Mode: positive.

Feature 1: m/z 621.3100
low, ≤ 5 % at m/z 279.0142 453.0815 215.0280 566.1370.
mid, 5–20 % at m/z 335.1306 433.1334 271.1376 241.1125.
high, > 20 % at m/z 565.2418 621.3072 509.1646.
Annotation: Ion formula C33H51O7P2+; adduct and structure open. This scan alone may not settle the call. Much of the strong signal is not assigned to this ion. It comes off at 34.5 min.

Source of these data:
Organism: Mus musculus
Mass spectrometer: LTQ Orbitrap Velos
Study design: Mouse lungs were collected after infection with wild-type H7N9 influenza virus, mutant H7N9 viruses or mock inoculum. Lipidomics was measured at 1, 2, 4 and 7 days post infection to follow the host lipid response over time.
Sample metadata: method: lipidomics LC-MS/MS positive mode, LTQ Orbitrap Velos; treatment: mock infection (PBS); material: lung; time: 4 days
Data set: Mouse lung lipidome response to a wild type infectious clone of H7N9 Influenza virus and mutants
